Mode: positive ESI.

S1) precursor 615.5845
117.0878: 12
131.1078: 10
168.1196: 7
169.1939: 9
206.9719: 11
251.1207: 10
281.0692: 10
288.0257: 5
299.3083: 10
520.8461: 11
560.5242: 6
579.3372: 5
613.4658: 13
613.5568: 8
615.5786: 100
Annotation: The ion is C38H76N2NaO2+. Another ion of the same compound would help confirm this. Observed at 529 s.

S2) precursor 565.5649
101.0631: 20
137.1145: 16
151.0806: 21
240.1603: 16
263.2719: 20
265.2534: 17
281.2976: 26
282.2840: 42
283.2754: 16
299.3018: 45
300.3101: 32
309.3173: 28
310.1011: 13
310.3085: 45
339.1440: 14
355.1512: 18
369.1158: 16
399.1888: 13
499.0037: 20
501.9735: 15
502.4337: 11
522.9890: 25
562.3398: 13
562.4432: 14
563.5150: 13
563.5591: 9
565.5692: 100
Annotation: Best ion formula, uncertain: C36H73N2O2+. This scan alone may not settle the call. Much of the strong signal is not assigned to this ion. Observed at 531 s.

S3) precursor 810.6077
101.0740: 5
163.0844: 4
184.0752: 100
211.0915: 5
340.1757: 5
465.2279: 5
605.5549: 6 <C39H73O4+>
627.5420: 6 <C41H71O4+>
751.5411: 7
807.5679: 7
807.6531: 6
808.1598: 4
808.5718: 29
810.6004: 58 <C46H85NO8P+ (precursor)>
Annotation: Likely the lipid PC 38:4 (C46H84NO8P, [M+H]+). Confidence 0.75. Observed at 533 s.

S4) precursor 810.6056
146.9787: 4
179.1790: 5 <C13H23+>
184.0735: 100 <C5H15NO4P+>
185.0710: 18
464.3322: 5 <C27H47NO3P+>
628.5604: 4
751.5355: 5 <C43H76O8P+>
807.5475: 5
807.5892: 8
808.5801: 17
810.5977: 38 <C46H85NO8P+ (precursor)>
Annotation: C46H85NO8P+; most likely C46H84NO8P as [M+H]+. No structure assigned. Likely class: Glycerophospholipids. Confidence 0.94. Observed at 535 s.

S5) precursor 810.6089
146.9785: 4
184.0724: 100 <C5H15NO4P+>
185.0803: 8 <C9H13O4+>
371.2005: 5
544.5470: 5 <C37H70NO+>
591.3912: 5
627.5410: 6 <C41H71O4+>
679.4308: 4
751.5153: 9
752.5328: 7 <C42H75NO8P+>
806.5861: 7
808.5907: 26
810.6069: 30 <C46H85NO8P+ (precursor)>
Annotation: Likely the lipid PC 38:4 (C46H84NO8P, [M+H]+). Confidence 0.75. Observed at 536 s.

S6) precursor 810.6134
86.0972: 5 <C5H12N+>
144.0801: 9 <C10H10N+>
147.0038: 10
184.0727: 100 <C5H15NO4P+>
184.1608: 4
185.0778: 36
268.9797: 8
287.1545: 6
385.2162: 4
401.2251: 7
463.2637: 6
496.7957: 11
506.3534: 7
524.3802: 6
551.4894: 9 <C38H63O2+>
557.4598: 6 <C36H61O4+>
587.4459: 9 <C33H64O6P+>
625.5312: 4
627.5406: 6 <C41H71O4+>
627.5911: 5
628.5453: 11
751.5298: 8 <C43H76O8P+>
771.6094: 5
807.5443: 15
808.5884: 47
Annotation: C46H85NO8P+; most likely C46H84NO8P as [M+H]+. No structure assigned. Likely class: Glycerophospholipids. Confidence 0.75. Observed at 539 s.

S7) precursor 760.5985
184.0746: 100
184.1410: 6
185.0777: 6
331.1475: 5
337.2331: 5
393.1747: 5
591.0999: 6
634.4509: 8 <C33H65NO8P+>
744.5496: 5 <C41H79NO8P+>
757.0294: 6
758.5402: 10
758.6018: 6
Annotation: A weak lead: PC 34:1, C42H82NO8P, [M+H]+. This scan alone may not settle the call. Confidence 0.66. Observed at 539 s.

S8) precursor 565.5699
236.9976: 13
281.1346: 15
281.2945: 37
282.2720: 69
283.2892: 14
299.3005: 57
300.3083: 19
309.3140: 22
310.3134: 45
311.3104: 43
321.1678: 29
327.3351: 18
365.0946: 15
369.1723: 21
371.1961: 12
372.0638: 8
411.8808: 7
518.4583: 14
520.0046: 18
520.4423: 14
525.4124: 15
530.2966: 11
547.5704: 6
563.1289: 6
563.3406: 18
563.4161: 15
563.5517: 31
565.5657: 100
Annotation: Best ion formula, uncertain: C36H73N2O2+. Observed at 546 s.

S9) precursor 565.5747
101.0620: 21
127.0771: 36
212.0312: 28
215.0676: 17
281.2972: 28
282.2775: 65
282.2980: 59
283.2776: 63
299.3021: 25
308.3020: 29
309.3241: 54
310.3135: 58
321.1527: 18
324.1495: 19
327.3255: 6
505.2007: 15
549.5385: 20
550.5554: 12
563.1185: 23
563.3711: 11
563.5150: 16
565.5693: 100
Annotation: The ion is C36H73N2O2+. This scan alone may not settle the call. Observed at 548 s.

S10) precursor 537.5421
197.0797: 7
279.1422: 10
281.2923: 12
282.2820: 100 <C18H36NO+>
283.2774: 28 <C17H35N2O+>
284.2833: 10
295.1927: 9
299.3092: 28 <C18H39N2O+>
300.3186: 8
309.1688: 5
371.1156: 10
403.2826: 10
408.9831: 9
437.2160: 8
475.2932: 5
477.4654: 10 <C32H61O2+>
491.9789: 15
495.4835: 6
499.2929: 10
503.1090: 7
510.2196: 8
517.4998: 9
535.2709: 7
537.5384: 99 <C34H69N2O2+ (precursor)>
Annotation: Best ion formula, uncertain: C34H69N2O2+. Confidence 0.58. Observed at 549 s.
Chance of each structure for C34H68N2O2 [M+H]+: N-[2-(hexadecanoylamino)ethyl]hexadecanamide, CCCCCCCCCCCCCCCC(=O)NCCNC(=O)CCCCCCCCCCCCCCC (0.38); other (0.62)

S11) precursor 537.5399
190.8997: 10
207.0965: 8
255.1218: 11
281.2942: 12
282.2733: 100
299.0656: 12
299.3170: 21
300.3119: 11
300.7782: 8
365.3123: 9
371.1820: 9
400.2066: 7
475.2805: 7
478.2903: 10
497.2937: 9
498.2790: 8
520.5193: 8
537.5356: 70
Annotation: The ion is C34H69N2O2+. This scan alone may not settle the call. Much of the strong signal is not assigned to this ion. Observed at 550 s.

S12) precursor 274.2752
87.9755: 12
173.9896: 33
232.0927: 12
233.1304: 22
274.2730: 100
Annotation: Best ion formula, uncertain: C16H36NO2+. Observed at 556 s.

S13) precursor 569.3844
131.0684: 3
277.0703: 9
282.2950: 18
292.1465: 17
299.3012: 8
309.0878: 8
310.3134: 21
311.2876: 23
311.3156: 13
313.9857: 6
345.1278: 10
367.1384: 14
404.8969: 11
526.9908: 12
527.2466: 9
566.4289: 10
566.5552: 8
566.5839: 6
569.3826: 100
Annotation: Best ion formula, uncertain: C33H54NaO6+. Another ion of the same compound would help confirm this. Observed at 558 s.

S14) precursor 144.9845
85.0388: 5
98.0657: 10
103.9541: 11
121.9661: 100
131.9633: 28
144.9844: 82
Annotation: Probably not a sample metabolite as such: chromium adduct ion, CrC2H7NO3+. Confidence 0.86. Observed at 563 s.

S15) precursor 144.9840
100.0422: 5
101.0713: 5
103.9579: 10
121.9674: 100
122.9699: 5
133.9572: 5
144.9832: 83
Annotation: Best ion formula, uncertain: C5H2N2NaS+. This scan alone may not settle the call. Much of the strong signal is not assigned to this ion. Observed at 565 s.

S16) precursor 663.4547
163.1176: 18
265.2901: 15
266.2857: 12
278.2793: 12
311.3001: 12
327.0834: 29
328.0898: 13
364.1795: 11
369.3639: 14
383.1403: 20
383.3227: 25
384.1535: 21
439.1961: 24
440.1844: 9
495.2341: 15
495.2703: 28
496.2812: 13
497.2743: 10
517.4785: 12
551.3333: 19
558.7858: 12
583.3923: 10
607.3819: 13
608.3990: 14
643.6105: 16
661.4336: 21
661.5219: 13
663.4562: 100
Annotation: The ion is C42H64O4P+. This scan alone may not settle the call. Observed at 574 s.

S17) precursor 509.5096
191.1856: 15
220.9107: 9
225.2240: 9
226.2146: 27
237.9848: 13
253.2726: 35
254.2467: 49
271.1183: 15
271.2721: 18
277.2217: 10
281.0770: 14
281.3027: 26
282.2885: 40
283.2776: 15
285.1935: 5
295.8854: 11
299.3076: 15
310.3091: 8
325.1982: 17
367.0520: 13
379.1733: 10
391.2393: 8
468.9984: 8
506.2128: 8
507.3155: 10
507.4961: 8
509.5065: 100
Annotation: Best ion formula, uncertain: C32H65N2O2+. This scan alone may not settle the call. Observed at 575 s.

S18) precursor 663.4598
251.0490: 15
264.2624: 6
278.2862: 9
299.2322: 4
307.1181: 15
327.0799: 23
328.0822: 8
363.1811: 5
364.1756: 4
383.1417: 27 <C22H24O4P+>
384.1461: 6
385.1634: 6
424.2579: 4
439.2031: 34 <C26H32O4P+>
440.2148: 9
495.2650: 100 <C30H40O4P+>
496.2861: 29
551.3269: 50 <C34H48O4P+>
551.4096: 5
552.3408: 13
553.3389: 6
607.3906: 25 <C38H56O4P+>
608.4067: 8
608.4446: 5
609.4100: 8 <C38H58O4P+>
646.6357: 5
663.4554: 67 <C42H64O4P+ (precursor)>
Annotation: Tentatively Tris(2,4-di-tert-butylphenyl)phosphate, CC(C)(C)c1ccc(OP(=O)(Oc2ccc(C(C)(C)C)cc2C(C)(C)C)Oc2ccc(C(C)(C)C)cc2C(C)(C)C)c(C(C)(C)C)c1 (C42H63O4P, [M+H]+). Likely class: Organic phosphoric acids and derivatives. Confidence 0.62. Observed at 576 s.
Chance of each structure for C42H63O4P [M+H]+: Tris(2,4-di-tert-butylphenyl)phosphate, CC(C)(C)c1ccc(OP(=O)(Oc2ccc(C(C)(C)C)cc2C(C)(C)C)Oc2ccc(C(C)(C)C)cc2C(C)(C)C)c(C(C)(C)C)c1 (0.62); other (0.38)

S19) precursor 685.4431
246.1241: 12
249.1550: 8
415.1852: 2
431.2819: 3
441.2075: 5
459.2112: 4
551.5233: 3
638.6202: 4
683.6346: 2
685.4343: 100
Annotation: Best ion formula, uncertain: C42H63NaO4P+. Another ion of the same compound would help confirm this. Observed at 578 s.

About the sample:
Source: Homo sapiens
Instrument: maXis
Study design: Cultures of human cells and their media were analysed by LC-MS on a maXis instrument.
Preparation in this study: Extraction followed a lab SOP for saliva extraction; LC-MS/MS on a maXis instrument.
This injection: material: cell culture; method: maXis
Data set: Human cell cultures
